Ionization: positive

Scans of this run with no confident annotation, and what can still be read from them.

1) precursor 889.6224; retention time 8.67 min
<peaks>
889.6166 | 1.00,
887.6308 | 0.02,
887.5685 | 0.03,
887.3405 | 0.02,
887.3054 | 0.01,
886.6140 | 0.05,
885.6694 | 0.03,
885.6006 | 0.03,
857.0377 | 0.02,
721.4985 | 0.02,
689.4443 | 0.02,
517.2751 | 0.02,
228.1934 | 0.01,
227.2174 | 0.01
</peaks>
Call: Best ion formula, uncertain: C46H90NaO14+. A better scan would help confirm this.

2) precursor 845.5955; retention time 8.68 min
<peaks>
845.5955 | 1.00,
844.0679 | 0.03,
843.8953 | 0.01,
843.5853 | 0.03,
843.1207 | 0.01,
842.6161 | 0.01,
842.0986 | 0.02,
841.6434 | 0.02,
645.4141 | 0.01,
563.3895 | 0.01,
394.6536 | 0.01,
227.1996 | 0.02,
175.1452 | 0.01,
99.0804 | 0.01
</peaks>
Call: Best ion formula, uncertain: C44H86NaO13+. A better scan would help confirm this.

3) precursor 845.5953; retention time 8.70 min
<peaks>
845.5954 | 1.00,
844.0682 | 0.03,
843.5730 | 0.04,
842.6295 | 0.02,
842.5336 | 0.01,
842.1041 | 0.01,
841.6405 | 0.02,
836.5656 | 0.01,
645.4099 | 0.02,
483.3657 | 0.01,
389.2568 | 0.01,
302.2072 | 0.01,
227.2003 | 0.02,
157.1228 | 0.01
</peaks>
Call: Best ion formula, uncertain: C44H86NaO13+. A better scan would help confirm this.

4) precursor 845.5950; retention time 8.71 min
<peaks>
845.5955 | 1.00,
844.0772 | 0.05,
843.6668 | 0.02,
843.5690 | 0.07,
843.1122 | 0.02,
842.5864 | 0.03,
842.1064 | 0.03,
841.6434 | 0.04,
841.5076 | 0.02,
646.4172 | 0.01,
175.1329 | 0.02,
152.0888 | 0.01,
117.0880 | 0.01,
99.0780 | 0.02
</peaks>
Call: Best ion formula, uncertain: C44H86NaO13+. A better scan would help confirm this.

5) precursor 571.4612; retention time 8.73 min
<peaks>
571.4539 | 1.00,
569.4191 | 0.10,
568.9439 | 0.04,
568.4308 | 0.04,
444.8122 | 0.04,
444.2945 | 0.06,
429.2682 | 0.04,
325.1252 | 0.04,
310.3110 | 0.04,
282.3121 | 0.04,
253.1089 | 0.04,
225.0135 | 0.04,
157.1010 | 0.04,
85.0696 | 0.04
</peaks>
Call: By mass alone: 157.1010 C12H13+. No formula scored well. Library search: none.

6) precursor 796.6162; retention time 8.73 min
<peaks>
796.6077 | 0.49 [C42H86NO12+ precursor],
794.6685 | 0.08,
794.5220 | 0.09,
794.4756 | 0.09,
793.6082 | 0.11,
793.5524 | 0.22,
792.8566 | 0.11,
792.5491 | 0.09,
635.4708 | 0.08 [C34H67O10+],
601.3947 | 0.14,
515.3143 | 0.12,
228.2058 | 0.26,
227.2005 | 1.00 [C14H27O2+],
117.0903 | 0.10 [C6H13O2+]
</peaks>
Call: [M+NH4]+ of C42H82O12; a weak lead is CCCCCCCCCCCC(=O)OCCOCCOCCOCCOCCOCCOCCOCCOCCOC(=O)CCCCCCCCCCC or something close to it. Likely class: Glycerolipids. A better scan would help confirm this.
Possible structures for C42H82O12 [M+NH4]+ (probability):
- CCCCCCCCCCCC(=O)OCCOCCOCCOCCOCCOCCOCCOCCOCCOC(=O)CCCCCCCCCCC (68%)
- none of these (32%)

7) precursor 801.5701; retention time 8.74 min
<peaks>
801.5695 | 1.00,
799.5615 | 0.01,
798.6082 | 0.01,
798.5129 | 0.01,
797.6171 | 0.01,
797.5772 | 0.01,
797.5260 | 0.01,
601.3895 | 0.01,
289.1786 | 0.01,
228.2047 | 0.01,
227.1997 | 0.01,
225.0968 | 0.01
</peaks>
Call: Best ion formula, uncertain: C42H82NaO12+. A better scan would help confirm this.

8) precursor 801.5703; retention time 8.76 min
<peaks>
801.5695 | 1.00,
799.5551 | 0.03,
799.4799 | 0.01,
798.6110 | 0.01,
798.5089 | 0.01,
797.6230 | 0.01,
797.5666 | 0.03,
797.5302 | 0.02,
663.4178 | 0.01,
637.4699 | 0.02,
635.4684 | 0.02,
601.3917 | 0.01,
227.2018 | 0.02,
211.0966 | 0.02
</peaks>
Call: Best ion formula, uncertain: C42H82NaO12+. A better scan would help confirm this.

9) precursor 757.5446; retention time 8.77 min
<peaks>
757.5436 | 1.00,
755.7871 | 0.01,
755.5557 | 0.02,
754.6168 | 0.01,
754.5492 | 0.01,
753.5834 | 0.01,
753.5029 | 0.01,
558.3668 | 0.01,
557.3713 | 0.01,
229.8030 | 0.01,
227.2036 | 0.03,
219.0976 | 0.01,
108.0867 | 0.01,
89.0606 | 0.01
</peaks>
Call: Best ion formula, uncertain: C40H78NaO11+. Another ion of the same compound would help confirm this.

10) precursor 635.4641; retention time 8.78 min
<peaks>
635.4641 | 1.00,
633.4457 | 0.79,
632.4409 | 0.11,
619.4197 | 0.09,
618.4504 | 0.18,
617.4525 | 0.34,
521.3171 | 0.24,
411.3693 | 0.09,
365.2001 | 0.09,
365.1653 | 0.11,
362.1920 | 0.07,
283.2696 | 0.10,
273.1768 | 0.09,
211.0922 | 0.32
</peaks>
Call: Best ion formula, uncertain: C41H63O5+. A better scan would help confirm this.

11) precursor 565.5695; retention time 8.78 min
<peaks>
565.5695 | 1.00 [C36H73N2O2+ precursor],
563.4799 | 0.14,
563.4249 | 0.23,
563.3666 | 0.20,
562.4223 | 0.35,
549.4567 | 0.08,
520.4735 | 0.14,
373.2542 | 0.30,
311.3048 | 0.11 [C19H39N2O+],
310.3094 | 0.53 [C20H40NO+],
309.3352 | 0.17,
299.3067 | 0.24 [C18H39N2O+],
283.2808 | 0.09,
282.2785 | 0.87 [C18H36NO+]
</peaks>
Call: [M+H]+ of C36H72N2O2; a weak lead is N-[2-(hexadecanoylamino)ethyl]octadecanamide, CCCCCCCCCCCCCCCCCC(=O)NCCNC(=O)CCCCCCCCCCCCCCC or something close to it. A better scan would help confirm this.
Possible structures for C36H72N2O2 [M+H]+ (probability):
- N-[2-(hexadecanoylamino)ethyl]octadecanamide, CCCCCCCCCCCCCCCCCC(=O)NCCNC(=O)CCCCCCCCCCCCCCC (67%)
- none of these (33%)

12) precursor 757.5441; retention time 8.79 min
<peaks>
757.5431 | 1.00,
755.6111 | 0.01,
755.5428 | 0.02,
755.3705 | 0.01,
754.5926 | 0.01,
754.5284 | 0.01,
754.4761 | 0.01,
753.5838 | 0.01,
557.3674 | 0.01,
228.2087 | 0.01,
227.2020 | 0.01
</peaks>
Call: Best ion formula, uncertain: C40H78NaO11+. Another ion of the same compound would help confirm this.

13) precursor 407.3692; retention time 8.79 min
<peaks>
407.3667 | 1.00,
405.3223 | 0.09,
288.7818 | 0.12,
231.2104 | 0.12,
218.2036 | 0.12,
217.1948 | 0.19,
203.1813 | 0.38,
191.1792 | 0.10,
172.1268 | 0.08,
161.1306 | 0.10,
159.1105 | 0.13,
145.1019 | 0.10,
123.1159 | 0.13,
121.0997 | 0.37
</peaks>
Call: Composition C30H47+; not identified further. A better scan would help confirm this.

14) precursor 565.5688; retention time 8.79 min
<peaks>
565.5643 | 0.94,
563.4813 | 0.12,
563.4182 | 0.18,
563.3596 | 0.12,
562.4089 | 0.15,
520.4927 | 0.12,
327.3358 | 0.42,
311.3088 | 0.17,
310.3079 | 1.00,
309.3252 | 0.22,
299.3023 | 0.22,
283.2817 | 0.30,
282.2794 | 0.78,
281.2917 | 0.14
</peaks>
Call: Composition C36H73N2O2+; not identified further. A better scan would help confirm this.

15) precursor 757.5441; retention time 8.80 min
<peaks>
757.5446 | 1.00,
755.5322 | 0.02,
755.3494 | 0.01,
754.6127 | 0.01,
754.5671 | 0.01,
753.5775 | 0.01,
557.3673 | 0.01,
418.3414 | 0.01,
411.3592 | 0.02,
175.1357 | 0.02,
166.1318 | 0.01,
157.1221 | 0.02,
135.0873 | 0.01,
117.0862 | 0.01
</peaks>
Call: Best ion formula, uncertain: C40H78NaO11+. Another ion of the same compound would help confirm this.

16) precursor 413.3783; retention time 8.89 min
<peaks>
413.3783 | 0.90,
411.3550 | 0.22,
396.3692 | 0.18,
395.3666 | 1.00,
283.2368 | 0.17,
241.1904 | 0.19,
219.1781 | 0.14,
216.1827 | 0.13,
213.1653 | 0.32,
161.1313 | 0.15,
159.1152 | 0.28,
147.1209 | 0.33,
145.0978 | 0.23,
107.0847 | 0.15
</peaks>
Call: Composition C29H49O+; not identified further.

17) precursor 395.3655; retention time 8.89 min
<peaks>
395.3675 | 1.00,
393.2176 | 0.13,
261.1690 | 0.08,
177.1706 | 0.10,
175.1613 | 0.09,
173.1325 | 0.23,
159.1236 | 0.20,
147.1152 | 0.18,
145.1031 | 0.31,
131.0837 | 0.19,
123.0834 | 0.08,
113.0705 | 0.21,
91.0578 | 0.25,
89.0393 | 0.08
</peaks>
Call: Best ion formula, uncertain: C29H47+. A better scan would help confirm this. Some main peaks are unassigned, so the spectrum may be mixed.

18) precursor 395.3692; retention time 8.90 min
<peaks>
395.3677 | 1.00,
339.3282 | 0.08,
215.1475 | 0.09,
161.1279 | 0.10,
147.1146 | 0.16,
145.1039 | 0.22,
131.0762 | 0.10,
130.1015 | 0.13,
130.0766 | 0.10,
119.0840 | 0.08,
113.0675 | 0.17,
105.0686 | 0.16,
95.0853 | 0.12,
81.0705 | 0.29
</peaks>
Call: Best ion formula, uncertain: C29H47+. A better scan would help confirm this.

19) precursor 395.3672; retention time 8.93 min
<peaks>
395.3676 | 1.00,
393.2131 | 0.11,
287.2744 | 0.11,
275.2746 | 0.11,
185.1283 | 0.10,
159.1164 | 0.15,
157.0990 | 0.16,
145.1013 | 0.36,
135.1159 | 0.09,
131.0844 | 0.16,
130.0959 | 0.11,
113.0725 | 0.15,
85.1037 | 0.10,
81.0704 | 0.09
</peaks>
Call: Composition C29H47+; not identified further.

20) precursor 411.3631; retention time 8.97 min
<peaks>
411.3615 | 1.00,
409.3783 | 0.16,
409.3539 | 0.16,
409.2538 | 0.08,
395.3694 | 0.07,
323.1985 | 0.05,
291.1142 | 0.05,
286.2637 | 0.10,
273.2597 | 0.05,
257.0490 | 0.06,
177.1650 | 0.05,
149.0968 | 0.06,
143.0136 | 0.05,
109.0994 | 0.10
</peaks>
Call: Best ion formula, uncertain: C29H47O+. A better scan would help confirm this.

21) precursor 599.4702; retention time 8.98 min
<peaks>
597.4725 | 0.14,
597.4291 | 0.06,
596.4891 | 0.03,
447.2842 | 0.04,
429.2888 | 0.02,
413.3676 | 0.03,
412.3652 | 0.34,
411.3620 | 1.00 [C29H47O+],
317.1704 | 0.05,
313.2532 | 0.03,
305.2418 | 0.03,
253.0260 | 0.02,
173.0795 | 0.02,
149.1309 | 0.02
</peaks>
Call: Best ion formula, uncertain: C38H63O5+. A better scan would help confirm this.

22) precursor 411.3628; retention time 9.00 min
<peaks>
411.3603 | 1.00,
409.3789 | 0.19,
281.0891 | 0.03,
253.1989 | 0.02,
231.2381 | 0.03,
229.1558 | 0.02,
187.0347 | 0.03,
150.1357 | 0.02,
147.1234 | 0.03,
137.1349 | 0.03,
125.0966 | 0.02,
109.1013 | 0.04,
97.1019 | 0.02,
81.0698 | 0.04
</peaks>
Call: Best ion formula, uncertain: C29H47O+. A better scan would help confirm this.

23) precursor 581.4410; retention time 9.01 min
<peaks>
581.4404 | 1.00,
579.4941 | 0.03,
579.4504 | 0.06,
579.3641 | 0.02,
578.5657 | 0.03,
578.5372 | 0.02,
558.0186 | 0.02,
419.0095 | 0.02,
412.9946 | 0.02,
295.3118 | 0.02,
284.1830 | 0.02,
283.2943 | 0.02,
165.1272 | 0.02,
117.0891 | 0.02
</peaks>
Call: By mass alone: 165.1272 C11H17O+. No formula scored well. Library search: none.

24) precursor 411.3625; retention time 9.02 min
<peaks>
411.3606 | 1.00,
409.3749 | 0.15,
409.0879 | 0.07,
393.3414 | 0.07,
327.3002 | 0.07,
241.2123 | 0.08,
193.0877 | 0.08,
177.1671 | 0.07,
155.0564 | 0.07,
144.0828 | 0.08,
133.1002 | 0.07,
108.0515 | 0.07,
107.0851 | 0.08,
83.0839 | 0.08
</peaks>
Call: Composition C29H47O+; not identified further. A better scan would help confirm this.

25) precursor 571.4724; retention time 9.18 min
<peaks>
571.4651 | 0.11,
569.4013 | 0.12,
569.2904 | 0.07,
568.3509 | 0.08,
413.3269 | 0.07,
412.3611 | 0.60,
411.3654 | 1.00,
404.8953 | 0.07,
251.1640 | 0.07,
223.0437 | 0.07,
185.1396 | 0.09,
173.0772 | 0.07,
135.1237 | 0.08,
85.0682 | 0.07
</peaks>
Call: Best ion formula, uncertain: C37H63O4+. A better scan would help confirm this.

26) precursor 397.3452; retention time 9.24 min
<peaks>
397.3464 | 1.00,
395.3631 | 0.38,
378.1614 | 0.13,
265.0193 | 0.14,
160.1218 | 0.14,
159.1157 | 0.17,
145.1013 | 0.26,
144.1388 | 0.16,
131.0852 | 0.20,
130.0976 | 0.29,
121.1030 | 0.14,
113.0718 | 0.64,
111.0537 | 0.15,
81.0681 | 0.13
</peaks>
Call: Best ion formula, uncertain: C28H45O+. A better scan would help confirm this.

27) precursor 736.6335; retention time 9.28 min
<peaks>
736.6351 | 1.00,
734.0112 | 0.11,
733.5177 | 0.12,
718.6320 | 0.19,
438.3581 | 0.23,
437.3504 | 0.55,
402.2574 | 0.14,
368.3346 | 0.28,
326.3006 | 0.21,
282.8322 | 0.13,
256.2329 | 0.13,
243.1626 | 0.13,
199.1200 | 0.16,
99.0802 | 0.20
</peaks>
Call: By mass alone: 99.0802 C6H11O+. No formula scored well. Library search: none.

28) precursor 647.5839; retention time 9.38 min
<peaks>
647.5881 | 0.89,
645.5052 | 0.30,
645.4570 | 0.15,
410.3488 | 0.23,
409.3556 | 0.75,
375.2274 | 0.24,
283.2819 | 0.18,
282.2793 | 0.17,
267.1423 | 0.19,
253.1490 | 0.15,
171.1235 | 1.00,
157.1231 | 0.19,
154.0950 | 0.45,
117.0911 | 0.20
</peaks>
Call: By mass alone: 171.1235 C7H15N4O+, 117.0911 C6H13O2+. No formula scored well. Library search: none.

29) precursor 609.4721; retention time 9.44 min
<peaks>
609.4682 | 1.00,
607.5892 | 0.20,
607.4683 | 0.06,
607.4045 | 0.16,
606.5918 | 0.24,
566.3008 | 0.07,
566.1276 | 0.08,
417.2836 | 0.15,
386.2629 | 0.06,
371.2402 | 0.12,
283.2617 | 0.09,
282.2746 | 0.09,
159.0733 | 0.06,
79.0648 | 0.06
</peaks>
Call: No formula scored well. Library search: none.
